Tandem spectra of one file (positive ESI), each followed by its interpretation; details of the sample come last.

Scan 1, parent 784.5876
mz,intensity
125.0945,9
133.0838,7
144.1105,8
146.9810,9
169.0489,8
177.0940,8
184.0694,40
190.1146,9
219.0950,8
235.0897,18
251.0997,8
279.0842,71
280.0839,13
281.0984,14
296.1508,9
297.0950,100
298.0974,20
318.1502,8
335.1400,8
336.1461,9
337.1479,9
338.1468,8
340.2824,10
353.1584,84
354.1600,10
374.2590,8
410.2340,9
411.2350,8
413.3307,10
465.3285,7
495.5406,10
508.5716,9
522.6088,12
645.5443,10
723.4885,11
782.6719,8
Ion formula probably C44H83NO8P+. RT = 643 s

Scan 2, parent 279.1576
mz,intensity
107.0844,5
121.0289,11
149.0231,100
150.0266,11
C16H23O4+; most likely C16H22O4 as [M+H]+. No structure assigned. Likely class: Benzene and substituted derivatives. RT = 397 s.
Peak assignments: 149.0231 = C8H5O3+; 121.0289 = C7H5O2+; 107.0844 = C8H11+
Candidates for C16H22O4 [M+H]+, with the chance of each: Diisobutyl phthalate, CC(C)COC(=O)c1ccccc1C(=O)OCC(C)C: 0.09; Dibutyl phthalate, CCCCOC(=O)c1ccccc1C(=O)OCCCC: 0.07; Octyl hydrogen phthalate, CCCCCCCCOC(=O)c1ccccc1C(=O)O: 0.06; none of these: 0.78

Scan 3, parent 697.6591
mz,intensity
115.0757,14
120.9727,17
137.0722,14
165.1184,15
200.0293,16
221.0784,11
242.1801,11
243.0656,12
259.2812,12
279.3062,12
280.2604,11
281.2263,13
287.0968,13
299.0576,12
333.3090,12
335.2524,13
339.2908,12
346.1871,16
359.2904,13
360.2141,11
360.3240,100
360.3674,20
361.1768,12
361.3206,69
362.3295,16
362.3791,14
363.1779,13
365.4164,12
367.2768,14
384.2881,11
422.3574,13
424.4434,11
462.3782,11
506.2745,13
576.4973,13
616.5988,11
The ion is C44H86N2NaO2+. Another ion of the same compound would help confirm this. RT = 551 s

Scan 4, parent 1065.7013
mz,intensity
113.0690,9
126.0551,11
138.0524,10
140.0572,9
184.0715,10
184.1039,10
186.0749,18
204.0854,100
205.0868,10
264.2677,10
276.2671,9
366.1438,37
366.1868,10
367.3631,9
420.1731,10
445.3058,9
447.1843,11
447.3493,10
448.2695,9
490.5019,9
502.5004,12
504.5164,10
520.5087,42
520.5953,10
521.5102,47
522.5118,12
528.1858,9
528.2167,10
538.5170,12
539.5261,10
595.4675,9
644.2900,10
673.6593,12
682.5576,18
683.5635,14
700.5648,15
Ion formula probably C54H101N2O18+. Likely class: Sphingolipids. RT = 536 s.
Peak assignments: 700.5648 = C44H76O6+•; 682.5576 = C40H76NO7+; 673.6593 = C44H85N2O2+; 644.2900 = C27H48O17+•; 595.4675 = C34H63N2O6+; 504.5164 = C34H66NO+; 502.5004 = C34H64NO+; 448.2695 = C25H38NO6+; 445.3058 = C26H41N2O4+; 366.1868 = C26H24NO+; 276.2671 = C19H34N+; 264.2677 = C18H34N+; 204.0854 = C8H14NO5+; 186.0749 = C8H12NO4+; 126.0551 = C6H8NO2+
Candidates for C54H100N2O18 [M+H]+, with the chance of each: GA2 d18:1/16:0, CCCCCCCCCCCCCC=CC(O)C(COC1OC(CO)C(OC2OC(CO)C(OC3OC(CO)C(O)C(O)C3NC(C)=O)C(O)C2O)C(O)C1O)NC(=O)CCCCCCCCCCCCCCC: 0.15; CCCCCCCCCCCCCC=CC(O)C(COC1OC(CO)C(OC2OC(CO)C(O)C(OC3OC(CO)C(O)C(O)C3NC(C)=O)C2O)C(O)C1O)NC(=O)CCCCCCCCCCCCCCC: 0.12; GA2 d18:0/16:1, CCCCCCCCCC=CCCCCC(=O)NC(COC1OC(CO)C(OC2OC(CO)C(OC3OC(CO)C(O)C(O)C3NC(C)=O)C(O)C2O)C(O)C1O)C(O)CCCCCCCCCCCCCCC: 0.12; GA2 d20:0/14:1, CCCCC=CCCCCCCCC(=O)NC(COC1OC(CO)C(OC2OC(CO)C(OC3OC(CO)C(O)C(O)C3NC(C)=O)C(O)C2O)C(O)C1O)C(O)CCCCCCCCCCCCCCCCC: 0.06; none of these: 0.55

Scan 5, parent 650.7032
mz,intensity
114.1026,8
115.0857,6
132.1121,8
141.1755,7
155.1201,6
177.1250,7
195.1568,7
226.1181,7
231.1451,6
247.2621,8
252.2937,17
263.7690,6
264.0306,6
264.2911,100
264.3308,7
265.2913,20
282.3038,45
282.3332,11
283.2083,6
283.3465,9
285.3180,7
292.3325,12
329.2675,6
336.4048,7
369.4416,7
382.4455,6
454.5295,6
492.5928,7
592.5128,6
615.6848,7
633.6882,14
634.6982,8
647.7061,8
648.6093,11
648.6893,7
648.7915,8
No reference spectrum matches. No formula scored well. Fragments with one fitting formula: 132.1121 C5H14N3O+, 115.0857 C5H11N2O+. RT = 652 s

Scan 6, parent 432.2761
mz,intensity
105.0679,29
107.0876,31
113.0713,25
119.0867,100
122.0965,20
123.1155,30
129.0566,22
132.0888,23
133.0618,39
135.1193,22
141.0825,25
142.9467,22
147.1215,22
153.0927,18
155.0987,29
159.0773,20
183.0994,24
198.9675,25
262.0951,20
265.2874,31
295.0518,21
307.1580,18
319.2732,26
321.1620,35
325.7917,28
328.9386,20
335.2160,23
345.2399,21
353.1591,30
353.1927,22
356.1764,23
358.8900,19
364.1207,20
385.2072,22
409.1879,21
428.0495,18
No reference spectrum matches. No formula scored well. Fragments with one fitting formula: 122.0965 C8H12N+, 113.0713 C5H9N2O+. RT = 304 s

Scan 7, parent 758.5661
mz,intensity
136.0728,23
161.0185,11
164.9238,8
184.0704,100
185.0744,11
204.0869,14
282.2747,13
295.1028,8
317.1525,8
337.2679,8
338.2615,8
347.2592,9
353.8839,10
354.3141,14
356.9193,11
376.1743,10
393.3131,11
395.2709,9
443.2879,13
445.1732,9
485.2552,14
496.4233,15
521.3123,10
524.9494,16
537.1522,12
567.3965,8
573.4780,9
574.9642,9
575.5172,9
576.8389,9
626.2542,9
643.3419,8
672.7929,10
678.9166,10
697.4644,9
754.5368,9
The ion is C42H81NO8P+. A better scan would help confirm this. RT = 367 s

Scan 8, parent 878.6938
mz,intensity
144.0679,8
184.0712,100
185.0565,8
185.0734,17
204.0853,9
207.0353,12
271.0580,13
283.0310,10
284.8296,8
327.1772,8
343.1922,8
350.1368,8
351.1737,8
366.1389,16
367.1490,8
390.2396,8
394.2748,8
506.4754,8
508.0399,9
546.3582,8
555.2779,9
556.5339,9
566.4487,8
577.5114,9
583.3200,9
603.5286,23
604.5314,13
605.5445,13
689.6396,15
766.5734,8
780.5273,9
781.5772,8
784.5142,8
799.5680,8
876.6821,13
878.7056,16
Ion formula probably C52H97NO7P+. A better scan would help confirm this. RT = 464 s

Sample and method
Organism listed for the study: Pseudomonas aeruginosa group
Instrument: maXis
Sample: health: cystic fibrosis; setting: pH 7; material: sputum culture in artificial CF medium
Title: WinCF pH Experiments
Accession: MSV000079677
